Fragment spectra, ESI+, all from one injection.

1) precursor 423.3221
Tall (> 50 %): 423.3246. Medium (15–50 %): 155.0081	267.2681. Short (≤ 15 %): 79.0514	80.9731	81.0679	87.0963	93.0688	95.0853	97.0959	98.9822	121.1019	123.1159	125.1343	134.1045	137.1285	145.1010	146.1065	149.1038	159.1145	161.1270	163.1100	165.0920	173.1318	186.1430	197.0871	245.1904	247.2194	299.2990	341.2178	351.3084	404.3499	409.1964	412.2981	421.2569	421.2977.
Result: Ion formula probably C27H44NaO2+. Another ion of the same compound would help confirm this. RT 10.6 min.

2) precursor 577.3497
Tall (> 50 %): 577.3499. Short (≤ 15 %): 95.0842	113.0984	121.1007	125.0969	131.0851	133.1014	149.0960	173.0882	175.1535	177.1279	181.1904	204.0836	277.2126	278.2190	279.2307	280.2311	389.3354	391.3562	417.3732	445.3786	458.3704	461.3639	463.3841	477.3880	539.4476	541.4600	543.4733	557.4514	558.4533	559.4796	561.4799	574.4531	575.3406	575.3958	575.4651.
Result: Ion formula probably C34H50NaO6+. Another ion of the same compound would help confirm this. RT 10.9 min.

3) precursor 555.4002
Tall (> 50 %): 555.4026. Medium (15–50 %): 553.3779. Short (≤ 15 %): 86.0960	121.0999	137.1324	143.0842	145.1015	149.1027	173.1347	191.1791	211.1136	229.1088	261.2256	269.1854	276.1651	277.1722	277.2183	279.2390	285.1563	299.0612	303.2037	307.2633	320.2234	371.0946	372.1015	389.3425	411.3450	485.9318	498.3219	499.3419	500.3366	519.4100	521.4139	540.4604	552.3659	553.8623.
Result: Ion formula probably C35H55O5+. A better scan would help confirm this. RT 10.7 min.

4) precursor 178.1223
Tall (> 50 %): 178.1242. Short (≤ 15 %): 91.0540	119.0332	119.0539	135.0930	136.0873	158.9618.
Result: Ion formula probably C11H16NO+. RT 10.8 min.

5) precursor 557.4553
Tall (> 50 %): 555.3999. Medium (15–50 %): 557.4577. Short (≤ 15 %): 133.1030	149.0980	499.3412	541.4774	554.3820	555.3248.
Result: Ion formula probably C36H61O4+. A better scan would help confirm this. Much of the strong signal is not assigned to this ion. RT 10.7 min.

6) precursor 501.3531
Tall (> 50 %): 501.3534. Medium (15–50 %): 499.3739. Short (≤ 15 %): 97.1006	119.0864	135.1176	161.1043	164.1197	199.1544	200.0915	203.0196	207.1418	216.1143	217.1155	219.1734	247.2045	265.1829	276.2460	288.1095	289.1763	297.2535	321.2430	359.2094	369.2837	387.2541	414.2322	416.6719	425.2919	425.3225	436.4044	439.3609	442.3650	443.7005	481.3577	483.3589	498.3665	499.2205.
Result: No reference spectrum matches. No formula scored well. Low-mass fragments fit 135.1176 C10H15+, 119.0864 C9H11+, 97.1006 C7H13+. RT 10.7 min.

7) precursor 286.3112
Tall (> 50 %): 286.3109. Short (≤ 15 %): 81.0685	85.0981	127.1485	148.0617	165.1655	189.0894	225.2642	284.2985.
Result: Ion formula probably C18H40NO+. RT 10.8 min.

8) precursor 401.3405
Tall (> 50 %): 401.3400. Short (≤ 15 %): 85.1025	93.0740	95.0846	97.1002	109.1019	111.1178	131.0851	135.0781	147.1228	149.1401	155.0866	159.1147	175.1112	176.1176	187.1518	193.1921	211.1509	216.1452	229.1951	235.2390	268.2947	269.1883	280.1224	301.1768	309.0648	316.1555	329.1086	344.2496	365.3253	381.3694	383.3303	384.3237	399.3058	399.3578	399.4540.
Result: The ion is C27H45O2+. RT 11.0 min.

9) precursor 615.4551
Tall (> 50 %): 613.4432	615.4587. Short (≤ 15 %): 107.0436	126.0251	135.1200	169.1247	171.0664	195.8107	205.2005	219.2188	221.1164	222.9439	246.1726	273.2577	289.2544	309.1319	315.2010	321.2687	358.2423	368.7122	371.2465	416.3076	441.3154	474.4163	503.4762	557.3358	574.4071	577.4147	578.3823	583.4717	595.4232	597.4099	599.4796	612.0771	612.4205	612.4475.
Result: Ion formula probably C36H64NaO6+. A better scan would help confirm this. RT 10.9 min.

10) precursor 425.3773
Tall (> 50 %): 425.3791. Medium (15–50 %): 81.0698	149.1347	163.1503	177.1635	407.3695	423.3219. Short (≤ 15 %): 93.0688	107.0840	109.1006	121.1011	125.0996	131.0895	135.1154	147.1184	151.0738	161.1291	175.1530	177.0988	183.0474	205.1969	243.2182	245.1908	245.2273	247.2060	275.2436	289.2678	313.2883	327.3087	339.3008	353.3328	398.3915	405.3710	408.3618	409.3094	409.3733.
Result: Ion formula probably C30H49O+. RT 10.8 min.

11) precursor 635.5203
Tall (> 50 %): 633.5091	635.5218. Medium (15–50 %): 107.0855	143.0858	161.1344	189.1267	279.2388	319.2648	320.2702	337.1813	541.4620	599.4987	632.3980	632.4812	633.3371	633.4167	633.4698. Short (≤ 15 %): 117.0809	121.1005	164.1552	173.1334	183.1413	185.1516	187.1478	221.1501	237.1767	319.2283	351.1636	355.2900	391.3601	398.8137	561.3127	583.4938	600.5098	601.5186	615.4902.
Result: Ion formula probably C39H71O6+. A better scan would help confirm this. RT 11.0 min.

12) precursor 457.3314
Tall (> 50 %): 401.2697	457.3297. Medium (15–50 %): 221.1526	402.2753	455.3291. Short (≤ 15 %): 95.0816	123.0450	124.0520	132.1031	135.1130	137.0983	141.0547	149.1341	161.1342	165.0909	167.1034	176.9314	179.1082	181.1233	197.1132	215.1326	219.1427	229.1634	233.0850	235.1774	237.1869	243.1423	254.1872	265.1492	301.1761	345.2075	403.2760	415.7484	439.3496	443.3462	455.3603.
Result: Ion formula probably C29H45O4+. RT 10.9 min.
Peak assignments: 457.3297 C29H45O4+ (precursor); 401.2697 C25H37O4+ (C4H8 lost); 345.2075 C21H29O4+ (C8H16 lost); 221.1526 C14H21O2+; 181.1233 C11H17O2+; 165.0909 C10H13O2+; 141.0547 C7H9O3+; 123.0450 C7H7O2+

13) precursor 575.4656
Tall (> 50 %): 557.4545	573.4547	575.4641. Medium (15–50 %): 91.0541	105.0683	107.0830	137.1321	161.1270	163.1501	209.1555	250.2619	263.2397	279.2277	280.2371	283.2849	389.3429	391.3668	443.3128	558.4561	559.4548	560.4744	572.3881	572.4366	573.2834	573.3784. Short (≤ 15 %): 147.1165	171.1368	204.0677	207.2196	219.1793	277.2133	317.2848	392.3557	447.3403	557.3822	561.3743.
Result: Ion formula probably C36H63O5+. RT 10.8 min.

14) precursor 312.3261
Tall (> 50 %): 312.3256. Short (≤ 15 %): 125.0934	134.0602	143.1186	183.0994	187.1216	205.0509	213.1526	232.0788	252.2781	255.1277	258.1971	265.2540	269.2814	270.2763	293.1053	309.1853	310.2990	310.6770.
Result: The ion is C20H42NO+. A better scan would help confirm this. RT 11.0 min.

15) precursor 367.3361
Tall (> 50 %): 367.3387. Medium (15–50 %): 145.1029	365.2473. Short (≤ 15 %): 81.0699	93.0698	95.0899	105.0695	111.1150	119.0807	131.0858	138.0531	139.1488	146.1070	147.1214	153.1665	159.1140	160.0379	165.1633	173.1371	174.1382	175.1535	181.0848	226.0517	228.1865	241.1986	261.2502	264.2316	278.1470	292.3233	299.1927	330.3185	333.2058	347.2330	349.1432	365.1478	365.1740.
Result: Ion formula probably C27H43+. A better scan would help confirm this. RT 10.7 min.

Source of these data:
Organism or sample type: Mus musculus
Instrument: maXis
Preparation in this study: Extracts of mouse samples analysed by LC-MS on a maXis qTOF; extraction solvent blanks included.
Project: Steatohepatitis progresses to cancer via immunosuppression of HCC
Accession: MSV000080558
